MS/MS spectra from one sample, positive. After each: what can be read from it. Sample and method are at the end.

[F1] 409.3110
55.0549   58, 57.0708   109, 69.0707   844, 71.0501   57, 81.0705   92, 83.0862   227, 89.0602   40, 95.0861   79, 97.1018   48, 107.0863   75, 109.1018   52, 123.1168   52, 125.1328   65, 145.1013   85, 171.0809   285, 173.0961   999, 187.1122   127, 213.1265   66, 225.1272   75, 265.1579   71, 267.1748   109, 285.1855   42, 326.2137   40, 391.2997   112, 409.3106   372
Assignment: Ion formula probably C28H41O2+. tR 5.7 min.
Annotated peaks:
  409.3106 = precursor
  391.2997 = C28H39O+ (H2O lost)
  285.1855 = C19H25O2+
  267.1748 = C19H23O+
  225.1272 = C16H17O+
  187.1122 = C13H15O+
  173.0961 = C12H13O+
  171.0809 = C12H11O+
  145.1013 = C11H13+
  125.1328 = C9H17+
  123.1168 = C9H15+
  109.1018 = C8H13+
  107.0863 = C8H11+
  97.1018 = C7H13+
  95.0861 = C7H11+
  83.0862 = C6H11+
  81.0705 = C6H9+
  71.0501 = C4H7O+
  69.0707 = C5H9+
  57.0708 = C4H9+
  55.0549 = C4H7+

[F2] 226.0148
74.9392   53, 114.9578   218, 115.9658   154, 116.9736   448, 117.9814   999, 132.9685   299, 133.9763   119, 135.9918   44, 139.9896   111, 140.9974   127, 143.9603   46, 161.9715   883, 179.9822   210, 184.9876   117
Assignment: Reads as inorganic or metal-containing ion. tR 6.3 min.

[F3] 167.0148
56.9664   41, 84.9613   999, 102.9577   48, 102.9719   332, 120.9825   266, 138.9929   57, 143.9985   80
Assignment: Reads as inorganic or metal-containing ion. tR 6.3 min.

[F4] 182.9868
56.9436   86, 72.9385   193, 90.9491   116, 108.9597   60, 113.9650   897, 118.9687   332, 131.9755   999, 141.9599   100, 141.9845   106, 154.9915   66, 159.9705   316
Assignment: Reads as inorganic or metal-containing ion. tR 5.9 min.

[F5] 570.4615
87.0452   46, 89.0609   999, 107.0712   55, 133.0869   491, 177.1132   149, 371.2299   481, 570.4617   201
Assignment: Low-mass fragments fit 133.0869 C6H13O3+, 107.0712 C4H11O3+. tR 6.1 min.

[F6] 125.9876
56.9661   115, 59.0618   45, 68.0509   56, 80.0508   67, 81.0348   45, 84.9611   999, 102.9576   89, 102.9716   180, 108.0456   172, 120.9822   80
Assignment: Reads as inorganic or metal-containing ion. tR 6.0 min.

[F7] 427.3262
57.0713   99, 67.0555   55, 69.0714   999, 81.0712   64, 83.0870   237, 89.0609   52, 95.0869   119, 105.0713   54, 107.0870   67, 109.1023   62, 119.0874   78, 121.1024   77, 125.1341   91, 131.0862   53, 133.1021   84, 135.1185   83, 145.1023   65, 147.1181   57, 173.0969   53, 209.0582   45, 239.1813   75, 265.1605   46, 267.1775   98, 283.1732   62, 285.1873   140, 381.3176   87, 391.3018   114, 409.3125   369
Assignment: Low-mass fragments fit 133.1021 C10H13+, 131.0862 C10H11+. tR 5.7 min.

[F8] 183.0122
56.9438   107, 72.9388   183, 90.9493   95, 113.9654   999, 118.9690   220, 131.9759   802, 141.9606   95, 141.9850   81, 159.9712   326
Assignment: Reads as inorganic or metal-containing ion. tR 6.3 min.

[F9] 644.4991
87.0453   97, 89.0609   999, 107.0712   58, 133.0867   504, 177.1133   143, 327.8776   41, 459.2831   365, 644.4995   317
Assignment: Low-mass fragments fit 133.0867 C6H13O3+, 107.0712 C4H11O3+. tR 6.4 min.

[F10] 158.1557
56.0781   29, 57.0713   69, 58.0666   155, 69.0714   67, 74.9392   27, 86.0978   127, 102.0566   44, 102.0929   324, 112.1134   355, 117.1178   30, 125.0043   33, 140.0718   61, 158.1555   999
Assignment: Losses from the precursor: C2H6O to 112.1134, C4H8 to 102.0929. tR 6.2 min.

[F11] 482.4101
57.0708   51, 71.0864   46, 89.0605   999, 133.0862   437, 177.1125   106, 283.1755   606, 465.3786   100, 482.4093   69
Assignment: Low-mass fragments fit 133.0862 C6H13O3+, 89.0605 C4H9O2+. tR 5.7 min.

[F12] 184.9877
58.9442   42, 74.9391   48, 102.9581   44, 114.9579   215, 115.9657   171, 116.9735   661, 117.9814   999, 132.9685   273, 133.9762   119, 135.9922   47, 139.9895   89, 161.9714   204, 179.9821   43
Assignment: Reads as inorganic or metal-containing ion. tR 6.3 min.

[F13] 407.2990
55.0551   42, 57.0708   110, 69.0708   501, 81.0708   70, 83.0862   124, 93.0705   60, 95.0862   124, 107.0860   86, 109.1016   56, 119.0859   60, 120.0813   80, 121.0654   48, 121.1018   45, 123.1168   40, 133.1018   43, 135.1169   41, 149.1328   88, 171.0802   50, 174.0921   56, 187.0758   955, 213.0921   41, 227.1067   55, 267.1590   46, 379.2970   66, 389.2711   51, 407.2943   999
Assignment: Low-mass fragments fit 149.1328 C11H17+, 121.0654 C8H9O+, 120.0813 C8H10N+, 119.0859 C9H11+, 109.1016 C8H13+, 107.0860 C8H11+, 95.0862 C7H11+, 93.0705 C7H9+, 83.0862 C6H11+. tR 5.6 min.

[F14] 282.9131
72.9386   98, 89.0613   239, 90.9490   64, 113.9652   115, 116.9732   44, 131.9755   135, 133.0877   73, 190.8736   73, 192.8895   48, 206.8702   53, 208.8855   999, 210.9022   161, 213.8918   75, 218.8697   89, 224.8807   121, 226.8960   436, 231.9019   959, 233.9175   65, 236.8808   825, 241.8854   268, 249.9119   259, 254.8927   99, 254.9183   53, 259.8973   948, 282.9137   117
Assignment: Reads as inorganic or metal-containing ion. tR 6.5 min.

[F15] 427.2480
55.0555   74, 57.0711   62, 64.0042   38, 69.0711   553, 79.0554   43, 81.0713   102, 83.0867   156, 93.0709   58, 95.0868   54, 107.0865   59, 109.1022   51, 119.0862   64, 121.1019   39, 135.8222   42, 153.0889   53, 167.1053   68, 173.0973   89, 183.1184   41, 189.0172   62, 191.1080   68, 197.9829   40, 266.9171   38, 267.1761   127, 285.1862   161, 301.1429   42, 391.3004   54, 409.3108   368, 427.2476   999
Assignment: Ion formula probably C26H35O5+. tR 5.7 min.

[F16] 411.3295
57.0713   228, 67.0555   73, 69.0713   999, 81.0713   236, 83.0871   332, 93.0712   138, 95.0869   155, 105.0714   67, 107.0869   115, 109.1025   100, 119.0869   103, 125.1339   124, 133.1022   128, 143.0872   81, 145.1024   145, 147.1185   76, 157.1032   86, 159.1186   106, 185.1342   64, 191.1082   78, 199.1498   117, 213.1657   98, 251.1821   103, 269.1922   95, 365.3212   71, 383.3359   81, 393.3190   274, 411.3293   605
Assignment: Low-mass fragments fit 133.1022 C10H13+. tR 6.0 min.

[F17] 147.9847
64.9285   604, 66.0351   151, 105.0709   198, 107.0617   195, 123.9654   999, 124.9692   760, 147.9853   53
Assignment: Reads as inorganic or metal-containing ion. tR 6.7 min.

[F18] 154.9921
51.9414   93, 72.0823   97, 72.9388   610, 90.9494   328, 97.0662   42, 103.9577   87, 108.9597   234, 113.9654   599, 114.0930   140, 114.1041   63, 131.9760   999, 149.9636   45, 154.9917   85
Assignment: Reads as inorganic or metal-containing ion. tR 6.3 min.

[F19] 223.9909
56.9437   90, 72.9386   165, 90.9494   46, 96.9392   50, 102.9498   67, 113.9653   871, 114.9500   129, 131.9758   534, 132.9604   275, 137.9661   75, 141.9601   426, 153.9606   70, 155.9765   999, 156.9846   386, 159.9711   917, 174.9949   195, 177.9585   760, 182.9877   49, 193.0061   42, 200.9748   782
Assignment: Reads as inorganic or metal-containing ion. tR 6.3 min.

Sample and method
Organism or sample type: Solanum tuberosum
Instrument: Orbitrap
Study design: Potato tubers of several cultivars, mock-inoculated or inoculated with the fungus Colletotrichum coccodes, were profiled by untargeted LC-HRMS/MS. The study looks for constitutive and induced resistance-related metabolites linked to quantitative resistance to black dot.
Material: tuber skin (periderm)
Extract: methanol with 1% acetic acid
